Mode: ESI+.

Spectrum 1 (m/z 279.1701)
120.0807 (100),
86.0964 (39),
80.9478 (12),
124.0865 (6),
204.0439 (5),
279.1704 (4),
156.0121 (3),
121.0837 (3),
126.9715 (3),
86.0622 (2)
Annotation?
Tentatively H-Phe-Leu-OH, CC(C)CC(NC(=O)C(N)Cc1ccccc1)C(=O)O or a related isomer (C15H22N2O3, [M+H]+). Class: Carboxylic acids and derivatives. (p = 0.54). It comes off at 163 s.
Fragment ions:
- 86.0964 C5H12N+
- 120.0807 C8H10N+
- 279.1704 C15H23N2O3+ (precursor)

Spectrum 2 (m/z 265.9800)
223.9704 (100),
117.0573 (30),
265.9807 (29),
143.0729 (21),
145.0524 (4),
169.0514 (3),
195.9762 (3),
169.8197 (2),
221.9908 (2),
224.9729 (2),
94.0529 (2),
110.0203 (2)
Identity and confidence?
Likely formula C11H8BrNO2 ([M+H]+, ion C11H9BrNO2+). (p = 0.73). It comes off at 164 s.
Fragment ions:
- 117.0573 C8H7N+•
- 143.0729 C10H9N+•
- 223.9704 C9H7BrNO+ (loss of C2H2O)
- 265.9807 C11H9BrNO2+ (precursor)

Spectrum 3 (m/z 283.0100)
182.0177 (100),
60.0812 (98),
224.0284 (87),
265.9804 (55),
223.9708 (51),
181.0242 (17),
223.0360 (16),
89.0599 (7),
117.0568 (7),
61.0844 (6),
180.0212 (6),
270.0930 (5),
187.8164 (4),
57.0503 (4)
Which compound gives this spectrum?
By mass alone: 89.0599 C4H9O2+, 60.0812 C3H10N+. It comes off at 164 s.

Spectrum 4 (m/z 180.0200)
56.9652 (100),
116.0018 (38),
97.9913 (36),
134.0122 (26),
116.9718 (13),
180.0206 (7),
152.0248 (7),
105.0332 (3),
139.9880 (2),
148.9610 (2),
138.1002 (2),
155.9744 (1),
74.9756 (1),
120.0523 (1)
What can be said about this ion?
Best ion formula, uncertain: C9H7ClNO+. Possibly formed in the source. Much of the strong signal is not assigned to this ion. It comes off at 164 s.

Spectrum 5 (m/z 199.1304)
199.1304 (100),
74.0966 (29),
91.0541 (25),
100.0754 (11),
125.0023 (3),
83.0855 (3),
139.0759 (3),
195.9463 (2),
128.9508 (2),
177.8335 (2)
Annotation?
Best ion formula, uncertain: C14H16N+. The selected precursor is its M+1 isotope peak. It comes off at 164 s.

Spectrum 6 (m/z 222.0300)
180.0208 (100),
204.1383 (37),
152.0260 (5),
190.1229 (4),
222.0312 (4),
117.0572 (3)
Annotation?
Likely formula C11H8ClNO2 ([M+H]+, ion C11H9ClNO2+). (p = 0.84). It comes off at 165 s.
Fragment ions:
- 152.0260 C8H7ClN+ (loss of C3H2O2)
- 180.0208 C9H7ClNO+ (loss of C2H2O)
- 222.0312 C11H9ClNO2+ (precursor)

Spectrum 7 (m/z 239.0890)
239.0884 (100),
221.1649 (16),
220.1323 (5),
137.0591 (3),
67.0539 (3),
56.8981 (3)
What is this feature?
Best ion formula, uncertain: C10H16NaO5+. Another ion of the same compound would help confirm this. It comes off at 165 s.

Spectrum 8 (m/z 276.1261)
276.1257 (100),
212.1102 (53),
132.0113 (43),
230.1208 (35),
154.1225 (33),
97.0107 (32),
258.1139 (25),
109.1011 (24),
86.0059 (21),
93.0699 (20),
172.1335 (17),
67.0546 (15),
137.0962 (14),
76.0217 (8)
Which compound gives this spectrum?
[M+H]+ of C12H21NO4S; best candidate, uncertain: 2-(7-carboxyheptyl)-1,3-thiazolidine-4-carboxylic acid, O=C(O)CCCCCCCC1NC(C(=O)O)CS1. Class: Carboxylic acids and derivatives. (p = 0.67). It comes off at 169 s.
Fragment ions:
- 67.0546 C5H7+
- 76.0217 C2H6NS+
- 86.0059 C3H4NS+
- 93.0699 C7H9+
- 97.0107 C5H5S+
- 109.1011 C8H13+
- 132.0113 C4H6NO2S+
- 137.0962 C9H13O+
- 154.1225 C9H16NO+
- 172.1335 C9H18NO2+
- 212.1102 C11H18NOS+ (loss of CH2O2 + H2O)
- 230.1208 C11H20NO2S+ (loss of CH2O2)
- 276.1257 C12H22NO4S+ (precursor)
Structure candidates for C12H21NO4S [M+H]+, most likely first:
- 67% 2-(7-carboxyheptyl)-1,3-thiazolidine-4-carboxylic acid, O=C(O)CCCCCCCC1NC(C(=O)O)CS1
- 33% something else

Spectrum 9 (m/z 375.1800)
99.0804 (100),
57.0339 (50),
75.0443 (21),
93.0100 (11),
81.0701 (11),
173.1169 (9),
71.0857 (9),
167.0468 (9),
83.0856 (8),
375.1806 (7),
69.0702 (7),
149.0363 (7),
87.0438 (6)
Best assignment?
By mass alone: 173.1169 C9H17O3+, 99.0804 C6H11O+, 87.0438 C4H7O2+, 83.0856 C6H11+, 81.0701 C6H9+, 75.0443 C3H7O2+, 71.0857 C5H11+, 69.0702 C5H9+, 57.0339 C3H5O+. It comes off at 171 s.

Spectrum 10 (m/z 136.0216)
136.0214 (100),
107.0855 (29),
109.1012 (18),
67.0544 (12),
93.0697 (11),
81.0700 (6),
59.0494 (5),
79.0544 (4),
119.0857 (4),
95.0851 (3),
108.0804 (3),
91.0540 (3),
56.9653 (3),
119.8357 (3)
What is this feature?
Unassigned. It comes off at 176 s.

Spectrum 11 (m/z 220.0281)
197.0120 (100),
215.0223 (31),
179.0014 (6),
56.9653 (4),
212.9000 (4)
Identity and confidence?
Likely metal adduct ion. (p = 0.87). It comes off at 178 s.

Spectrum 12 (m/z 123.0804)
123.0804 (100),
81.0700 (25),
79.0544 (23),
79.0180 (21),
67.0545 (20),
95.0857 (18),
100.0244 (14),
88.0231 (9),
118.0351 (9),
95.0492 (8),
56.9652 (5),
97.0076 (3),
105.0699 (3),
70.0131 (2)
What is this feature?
Likely formula C8H10O ([M+H]+, ion C8H11O+). (p = 0.85). It comes off at 181 s.
Fragment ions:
- 67.0545 C5H7+ (loss of C3H4O)
- 79.0180 C5H3O+ (loss of C3H8)
- 79.0544 C6H7+ (loss of C2H4O)
- 81.0700 C6H9+ (loss of C2H2O)
- 95.0492 C6H7O+ (loss of C2H4)
- 95.0857 C7H11+ (loss of CO)
- 105.0699 C8H9+ (loss of H2O)
- 123.0804 C8H11O+ (precursor)

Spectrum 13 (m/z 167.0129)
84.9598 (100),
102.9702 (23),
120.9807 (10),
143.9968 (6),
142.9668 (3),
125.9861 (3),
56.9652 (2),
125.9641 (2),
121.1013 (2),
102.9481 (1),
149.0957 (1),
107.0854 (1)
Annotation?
Likely inorganic or metal-containing ion. (p = 0.80). It comes off at 184 s.

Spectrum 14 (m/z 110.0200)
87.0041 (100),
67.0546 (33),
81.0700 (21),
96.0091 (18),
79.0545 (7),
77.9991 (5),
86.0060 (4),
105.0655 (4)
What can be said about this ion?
Unknown. It comes off at 185 s.

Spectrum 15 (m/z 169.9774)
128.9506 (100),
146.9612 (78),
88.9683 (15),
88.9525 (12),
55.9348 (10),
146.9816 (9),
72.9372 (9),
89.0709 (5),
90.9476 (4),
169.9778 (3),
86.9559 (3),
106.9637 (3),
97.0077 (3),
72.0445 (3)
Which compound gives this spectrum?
Likely inorganic or metal-containing ion. (p = 0.80). It comes off at 185 s.

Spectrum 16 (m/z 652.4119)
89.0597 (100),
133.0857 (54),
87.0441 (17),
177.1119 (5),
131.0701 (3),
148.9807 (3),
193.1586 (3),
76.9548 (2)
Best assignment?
[M+NH4]+ of C28H58O15, probably HO-PEG14-OH, OCCOCCOCCOCCOCCOCCOCCOCCOCCOCCOCCOCCOCCOCCO. Class: Organooxygen compounds. (p = 0.86). It comes off at 186 s.
Fragment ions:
- 87.0441 C4H7O2+
- 89.0597 C4H9O2+
- 133.0857 C6H13O3+
- 177.1119 C8H17O4+
Structure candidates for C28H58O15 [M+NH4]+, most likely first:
- 86% HO-PEG14-OH, OCCOCCOCCOCCOCCOCCOCCOCCOCCOCCOCCOCCOCCOCCO
- 14% something else

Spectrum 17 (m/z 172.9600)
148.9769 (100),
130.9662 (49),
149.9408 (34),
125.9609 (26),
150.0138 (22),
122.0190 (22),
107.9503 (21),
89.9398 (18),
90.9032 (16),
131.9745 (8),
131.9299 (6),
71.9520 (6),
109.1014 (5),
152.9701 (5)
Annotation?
Likely inorganic or metal-containing ion. (p = 0.80). It comes off at 188 s.

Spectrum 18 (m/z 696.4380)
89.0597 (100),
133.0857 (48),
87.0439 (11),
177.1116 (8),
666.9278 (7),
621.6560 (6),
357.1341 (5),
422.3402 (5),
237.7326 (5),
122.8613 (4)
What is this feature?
[M+NH4]+ of C30H62O16, probably HO-PEG15-OH, OCCOCCOCCOCCOCCOCCOCCOCCOCCOCCOCCOCCOCCOCCOCCO. Class: Organooxygen compounds. (p = 0.87). It comes off at 191 s.
Fragment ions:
- 87.0439 C4H7O2+
- 89.0597 C4H9O2+
- 133.0857 C6H13O3+
- 177.1116 C8H17O4+
- 357.1341 C20H21O6+
Structure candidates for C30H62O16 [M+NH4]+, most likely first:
- 87% HO-PEG15-OH, OCCOCCOCCOCCOCCOCCOCCOCCOCCOCCOCCOCCOCCOCCOCCO
- 13% something else

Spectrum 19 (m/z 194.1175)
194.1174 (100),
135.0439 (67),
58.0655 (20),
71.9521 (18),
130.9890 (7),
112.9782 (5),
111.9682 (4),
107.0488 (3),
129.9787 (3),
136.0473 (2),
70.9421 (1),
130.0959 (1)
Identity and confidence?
Likely formula C11H16NO2 ([M]+, ion C11H16NO2+). (p = 0.81). It comes off at 191 s.
Fragment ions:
- 58.0655 C3H8N+
- 107.0488 C7H7O+ (loss of C4H9NO)
- 135.0439 C8H7O2+ (loss of C3H9N)
- 194.1174 C11H16NO2+ (precursor)
Structure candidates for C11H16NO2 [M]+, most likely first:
- 48% (4-carboxyphenyl)methyl-trimethylazanium, C[N+](C)(C)Cc1ccc(C(=O)O)cc1
- 3% (3-carboxyphenyl)methyl-trimethylazanium, C[N+](C)(C)Cc1cccc(C(=O)O)c1
- 49% something else

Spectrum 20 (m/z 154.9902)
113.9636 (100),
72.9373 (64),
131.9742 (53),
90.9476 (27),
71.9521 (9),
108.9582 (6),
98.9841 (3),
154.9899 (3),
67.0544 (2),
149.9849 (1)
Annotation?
Likely inorganic or metal-containing ion. (p = 0.80). It comes off at 193 s.

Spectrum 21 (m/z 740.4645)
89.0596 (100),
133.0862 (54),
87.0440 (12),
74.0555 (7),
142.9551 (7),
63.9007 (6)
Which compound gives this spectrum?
[M+NH4]+ of C32H66O17, probably HO-PEG16-OH, OCCOCCOCCOCCOCCOCCOCCOCCOCCOCCOCCOCCOCCOCCOCCOCCO. Class: Organooxygen compounds. (p = 0.82). It comes off at 194 s.
Fragment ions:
- 87.0440 C4H7O2+
- 89.0596 C4H9O2+
- 133.0862 C6H13O3+
Structure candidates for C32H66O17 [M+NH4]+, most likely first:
- 82% HO-PEG16-OH, OCCOCCOCCOCCOCCOCCOCCOCCOCCOCCOCCOCCOCCOCCOCCOCCO
- 18% something else

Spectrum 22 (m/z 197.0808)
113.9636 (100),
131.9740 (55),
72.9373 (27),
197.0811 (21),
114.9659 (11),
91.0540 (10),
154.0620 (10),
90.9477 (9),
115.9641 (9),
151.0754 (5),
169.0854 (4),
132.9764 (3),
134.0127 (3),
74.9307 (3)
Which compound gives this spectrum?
Likely formula C10H12O4 ([M+H]+, ion C10H13O4+). Much of the strong signal is not assigned to this ion. It comes off at 198 s.

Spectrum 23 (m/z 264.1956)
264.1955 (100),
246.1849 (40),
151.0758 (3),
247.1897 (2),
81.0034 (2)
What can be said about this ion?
Likely formula C16H25NO2 ([M+H]+, ion C16H26NO2+). (p = 0.83). It comes off at 207 s.
Fragment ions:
- 151.0758 C9H11O2+
- 246.1849 C16H24NO+ (loss of H2O)
- 264.1955 C16H26NO2+ (precursor)
Structure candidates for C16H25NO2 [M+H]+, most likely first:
- 33% Fawcettimine, CC1CC2CC(=O)C3CCCN4CCCC23C4(O)C1
- 13% Lycodoline, CC1CC2CC(=O)C3CCCN4CCCC2(O)C34C1
- 6% CC1CC2CC3OC24C(O)CCN2CCCC3C24C1
- 48% something else

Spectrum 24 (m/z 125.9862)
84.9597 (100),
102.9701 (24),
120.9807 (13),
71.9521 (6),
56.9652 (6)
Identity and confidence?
Probably not a sample metabolite as such: calcium adduct ion, CaC3H4NO2+. (p = 0.65). It comes off at 208 s.

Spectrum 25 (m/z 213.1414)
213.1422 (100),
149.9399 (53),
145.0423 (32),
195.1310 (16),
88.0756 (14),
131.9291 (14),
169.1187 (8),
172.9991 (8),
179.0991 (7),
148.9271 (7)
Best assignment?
Mass differences fit H2O to 195.1310. It comes off at 210 s.

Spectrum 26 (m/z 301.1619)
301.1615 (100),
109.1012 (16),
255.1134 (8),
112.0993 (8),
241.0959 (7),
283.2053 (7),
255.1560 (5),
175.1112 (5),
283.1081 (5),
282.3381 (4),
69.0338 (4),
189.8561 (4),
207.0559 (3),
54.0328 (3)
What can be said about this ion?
Mass differences fit CH2O2 to 255.1560. By mass alone: 109.1012 C8H13+, 69.0338 C4H5O+. It comes off at 215 s.

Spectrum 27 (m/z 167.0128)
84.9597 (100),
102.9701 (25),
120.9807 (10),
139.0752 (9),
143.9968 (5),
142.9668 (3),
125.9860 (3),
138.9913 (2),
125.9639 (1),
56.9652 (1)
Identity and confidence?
Likely inorganic or metal-containing ion. (p = 0.80). It comes off at 216 s.

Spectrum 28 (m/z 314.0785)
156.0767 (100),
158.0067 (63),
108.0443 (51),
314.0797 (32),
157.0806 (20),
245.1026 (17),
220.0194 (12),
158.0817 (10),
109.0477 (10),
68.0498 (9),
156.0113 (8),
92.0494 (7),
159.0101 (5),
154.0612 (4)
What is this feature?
By mass alone: 158.0817 C7H12NO3+, 108.0443 C6H6NO+, 92.0494 C6H6N+, 68.0498 C4H6N+. It comes off at 220 s.

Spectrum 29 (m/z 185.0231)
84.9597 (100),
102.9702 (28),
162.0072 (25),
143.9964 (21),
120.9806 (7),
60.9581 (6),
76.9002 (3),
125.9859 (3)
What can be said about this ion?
Probably not a sample metabolite as such: calcium adduct ion, CaC5H9N2O3+. (p = 0.93). It comes off at 220 s.

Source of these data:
Species: Homo sapiens
Instrument: Q Exactive
Sample metadata: material: blood plasma; clinical group: sleep deprivation; extract: methanol-water (4:1); time: Visit2; method: C18 positive mode Q Exactive; sampling clock time: 11:15
Title: ONR Primary - Human-Plasma
Keywords: GNPS, metabolomics, sleep, humans
Repository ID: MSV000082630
